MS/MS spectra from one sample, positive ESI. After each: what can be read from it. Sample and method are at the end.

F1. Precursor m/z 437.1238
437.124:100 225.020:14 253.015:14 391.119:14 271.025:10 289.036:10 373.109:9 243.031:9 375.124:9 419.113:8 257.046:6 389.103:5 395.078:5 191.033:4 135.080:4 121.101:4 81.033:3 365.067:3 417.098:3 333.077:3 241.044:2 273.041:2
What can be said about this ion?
Losses from the precursor: H2O to 419.113, C3H6 to 395.078, CH2O2 to 391.119, CH2O2 + H2O to 373.109. Low-mass fragments fit 135.080 C9H11O+, 81.033 C5H5O+. Formula candidates: C25H17N4O4+ (97% of fragment height). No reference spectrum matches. RT = 3.0 min

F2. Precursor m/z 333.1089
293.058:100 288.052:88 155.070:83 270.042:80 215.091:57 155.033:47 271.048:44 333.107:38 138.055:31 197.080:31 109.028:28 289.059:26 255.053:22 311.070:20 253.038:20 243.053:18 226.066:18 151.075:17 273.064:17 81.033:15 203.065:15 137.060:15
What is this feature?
Losses from the precursor: C2H7N to 288.052. Low-mass fragments fit 155.070 C8H11O3+, 155.033 C7H7O4+, 138.055 C7H8NO2+, 109.028 C6H5O2+, 81.033 C5H5O+. No confident formula. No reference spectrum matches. RT = 1.0 min

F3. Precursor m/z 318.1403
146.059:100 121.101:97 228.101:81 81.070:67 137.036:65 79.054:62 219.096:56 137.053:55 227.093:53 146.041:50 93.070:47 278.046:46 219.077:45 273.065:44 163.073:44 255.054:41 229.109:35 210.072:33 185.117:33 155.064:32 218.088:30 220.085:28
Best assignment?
Low-mass fragments fit 93.070 C7H9+, 81.070 C6H9+, 79.054 C6H7+. No confident formula. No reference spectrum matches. RT = 2.8 min

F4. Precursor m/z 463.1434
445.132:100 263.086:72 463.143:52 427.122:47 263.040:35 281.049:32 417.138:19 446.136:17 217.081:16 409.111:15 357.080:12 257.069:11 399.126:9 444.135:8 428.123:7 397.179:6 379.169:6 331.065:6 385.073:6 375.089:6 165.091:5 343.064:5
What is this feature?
Losses from the precursor: H2O to 445.132, 2 H2O to 427.122, CH2O2 to 417.138, 3 H2O to 409.111. Low-mass fragments fit 165.091 C10H13O2+. No confident formula. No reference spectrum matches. RT = 1.5 min

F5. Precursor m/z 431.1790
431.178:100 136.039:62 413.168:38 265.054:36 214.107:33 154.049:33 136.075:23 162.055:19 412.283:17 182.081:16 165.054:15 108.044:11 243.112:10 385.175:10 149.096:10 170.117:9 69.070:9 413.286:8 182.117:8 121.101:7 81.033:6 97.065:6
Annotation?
Losses from the precursor: H2O to 413.168. C22H27N2O7+; most likely C22H26N2O7 as [M+H]+. No structure assigned. RT = 3.1 min

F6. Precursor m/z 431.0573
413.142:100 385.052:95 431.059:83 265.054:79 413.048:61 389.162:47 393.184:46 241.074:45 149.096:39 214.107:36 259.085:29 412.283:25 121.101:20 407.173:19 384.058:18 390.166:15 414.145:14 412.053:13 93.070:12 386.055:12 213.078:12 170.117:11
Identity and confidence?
Losses from the precursor: CH2O2 to 385.052. Low-mass fragments fit 170.117 C9H16NO2+, 149.096 C10H13O+, 93.070 C7H9+. No confident formula. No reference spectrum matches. RT = 1.9 min

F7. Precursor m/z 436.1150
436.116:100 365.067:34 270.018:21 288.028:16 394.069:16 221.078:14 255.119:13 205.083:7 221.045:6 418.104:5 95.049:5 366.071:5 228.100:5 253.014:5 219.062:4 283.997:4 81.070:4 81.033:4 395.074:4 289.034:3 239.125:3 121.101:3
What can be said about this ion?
Losses from the precursor: H2O to 418.104, C3H6 to 394.069. Low-mass fragments fit 95.049 C6H7O+, 81.070 C6H9+, 81.033 C5H5O+. No confident formula. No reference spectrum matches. RT = 2.7 min

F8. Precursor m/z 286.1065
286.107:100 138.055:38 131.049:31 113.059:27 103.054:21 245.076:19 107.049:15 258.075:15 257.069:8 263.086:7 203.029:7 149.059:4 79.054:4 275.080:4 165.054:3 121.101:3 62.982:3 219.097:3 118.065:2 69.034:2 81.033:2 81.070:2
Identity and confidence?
Losses from the precursor: C2H4 to 258.075. Peaks explained: 138.055 C7H8NO2+, 131.049 C9H7O+, 113.059 C6H9O2+. C16H16NO4+; most likely C16H15NO4 as [M+H]+. No structure assigned. RT = 1.4 min

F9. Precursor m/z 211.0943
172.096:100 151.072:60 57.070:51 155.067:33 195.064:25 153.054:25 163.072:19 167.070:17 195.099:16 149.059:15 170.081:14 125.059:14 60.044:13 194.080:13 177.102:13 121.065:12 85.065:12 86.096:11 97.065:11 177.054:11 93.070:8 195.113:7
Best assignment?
Losses from the precursor: C2H4O2 to 151.072. Low-mass fragments fit 170.081 C8H12NO3+, 153.054 C8H9O3+, 125.059 C7H9O2+, 60.044 C2H6NO+, 57.070 C4H9+. No confident formula. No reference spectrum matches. RT = 0.7 min

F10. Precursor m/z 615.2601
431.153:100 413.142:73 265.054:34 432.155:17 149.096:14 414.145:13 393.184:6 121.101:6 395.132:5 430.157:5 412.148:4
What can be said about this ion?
Low-mass fragments fit 149.096 C10H13O+. No confident formula. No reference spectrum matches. RT = 1.7 min

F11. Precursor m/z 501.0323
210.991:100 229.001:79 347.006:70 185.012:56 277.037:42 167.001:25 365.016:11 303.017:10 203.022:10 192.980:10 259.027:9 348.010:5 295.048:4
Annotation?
Formula candidates: C19H17O14S+ (91% of fragment height). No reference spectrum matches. RT = 0.4 min

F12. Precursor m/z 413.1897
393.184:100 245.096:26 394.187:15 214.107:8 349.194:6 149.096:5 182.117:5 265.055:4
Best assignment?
Losses from the precursor: HF to 393.184. Low-mass fragments fit 149.096 C10H13O+. No confident formula. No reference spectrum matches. RT = 1.7 min

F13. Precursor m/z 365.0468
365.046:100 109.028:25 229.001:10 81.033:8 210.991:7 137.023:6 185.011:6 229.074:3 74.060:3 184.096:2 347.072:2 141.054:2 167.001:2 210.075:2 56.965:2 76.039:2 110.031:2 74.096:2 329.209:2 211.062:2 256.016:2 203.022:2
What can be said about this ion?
Low-mass fragments fit 141.054 C7H9O3+, 109.028 C6H5O2+, 81.033 C5H5O+, 76.039 C2H6NO2+, 74.060 C3H8NO+. No confident formula. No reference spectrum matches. RT = 0.7 min

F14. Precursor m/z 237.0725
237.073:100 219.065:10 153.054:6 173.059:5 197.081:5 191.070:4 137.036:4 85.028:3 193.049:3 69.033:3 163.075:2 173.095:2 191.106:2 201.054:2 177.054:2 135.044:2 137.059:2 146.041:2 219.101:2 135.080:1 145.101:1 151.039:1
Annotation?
Ion formula C10H14NaO5+; adduct and structure open. Another ion of the same compound would help confirm this. RT = 2.9 min

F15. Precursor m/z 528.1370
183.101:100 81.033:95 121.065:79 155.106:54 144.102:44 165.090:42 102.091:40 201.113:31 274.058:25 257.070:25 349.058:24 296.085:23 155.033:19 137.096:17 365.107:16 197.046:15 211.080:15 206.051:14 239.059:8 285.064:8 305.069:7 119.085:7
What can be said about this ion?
Low-mass fragments fit 155.106 C9H15O2+, 144.102 C7H14NO2+, 121.065 C8H9O+, 102.091 C5H12NO+, 81.033 C5H5O+. No confident formula. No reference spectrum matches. RT = 2.4 min

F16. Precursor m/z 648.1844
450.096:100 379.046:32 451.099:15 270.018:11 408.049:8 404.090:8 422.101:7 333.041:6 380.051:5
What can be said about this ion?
Formula candidates: C37H30NO10+ (98% of fragment height). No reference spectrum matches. RT = 3.0 min

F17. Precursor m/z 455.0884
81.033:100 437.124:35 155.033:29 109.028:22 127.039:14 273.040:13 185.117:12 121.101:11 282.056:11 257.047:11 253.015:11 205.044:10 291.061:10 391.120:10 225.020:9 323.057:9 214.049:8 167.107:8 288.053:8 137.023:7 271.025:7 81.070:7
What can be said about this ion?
Low-mass fragments fit 167.107 C10H15O2+, 155.033 C7H7O4+, 127.039 C6H7O3+, 109.028 C6H5O2+, 81.033 C5H5O+. No confident formula. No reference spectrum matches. RT = 2.2 min

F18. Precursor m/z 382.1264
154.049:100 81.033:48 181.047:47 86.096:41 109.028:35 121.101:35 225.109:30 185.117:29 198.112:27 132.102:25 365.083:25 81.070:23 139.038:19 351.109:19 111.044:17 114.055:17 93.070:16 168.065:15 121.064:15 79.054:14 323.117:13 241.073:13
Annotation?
Low-mass fragments fit 154.049 C7H8NO3+, 132.102 C6H14NO2+, 109.028 C6H5O2+, 86.096 C5H12N+, 81.033 C5H5O+. Often a marker: 86.096 (leucine or isoleucine immonium); isomers are possible. No confident formula. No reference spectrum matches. RT = 2.8 min

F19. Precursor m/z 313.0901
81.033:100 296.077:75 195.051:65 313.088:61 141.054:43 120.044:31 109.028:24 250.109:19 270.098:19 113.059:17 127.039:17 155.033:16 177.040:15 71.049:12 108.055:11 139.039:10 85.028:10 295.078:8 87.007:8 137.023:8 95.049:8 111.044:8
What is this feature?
Low-mass fragments fit 141.054 C7H9O3+, 127.039 C6H7O3+, 113.059 C6H9O2+, 109.028 C6H5O2+, 81.033 C5H5O+. No confident formula. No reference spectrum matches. RT = 2.5 min

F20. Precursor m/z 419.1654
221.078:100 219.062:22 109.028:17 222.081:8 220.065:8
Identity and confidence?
Peaks explained: 221.078 C10H14NaO4+, 219.062 C10H12NaO4+, 109.028 C6H5O2+. Best ion formula, uncertain: C20H28NaO8+. RT = 0.6 min

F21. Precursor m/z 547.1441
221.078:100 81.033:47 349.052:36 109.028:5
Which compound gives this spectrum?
Low-mass fragments fit 109.028 C6H5O2+, 81.033 C5H5O+. No confident formula. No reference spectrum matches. RT = 2.1 min

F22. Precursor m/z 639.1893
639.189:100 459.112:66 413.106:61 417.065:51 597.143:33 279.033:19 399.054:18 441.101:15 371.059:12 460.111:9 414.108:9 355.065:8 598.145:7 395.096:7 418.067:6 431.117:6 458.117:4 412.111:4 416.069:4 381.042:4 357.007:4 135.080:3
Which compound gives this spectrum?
Losses from the precursor: C3H6 to 597.143. Low-mass fragments fit 135.080 C9H11O+. No confident formula. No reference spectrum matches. RT = 2.9 min

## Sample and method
Organism or sample type: Alternaria
MS platform: Q Exactive
Preparation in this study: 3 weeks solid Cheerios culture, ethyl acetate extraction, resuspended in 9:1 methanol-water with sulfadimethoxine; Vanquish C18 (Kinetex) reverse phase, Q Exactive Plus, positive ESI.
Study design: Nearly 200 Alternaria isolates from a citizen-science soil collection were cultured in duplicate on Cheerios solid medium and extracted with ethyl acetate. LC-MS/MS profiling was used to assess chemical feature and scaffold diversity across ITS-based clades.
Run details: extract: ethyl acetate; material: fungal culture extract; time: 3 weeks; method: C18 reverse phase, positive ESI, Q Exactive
Title: Chemical and Genetic Fungal Diversity
MassIVE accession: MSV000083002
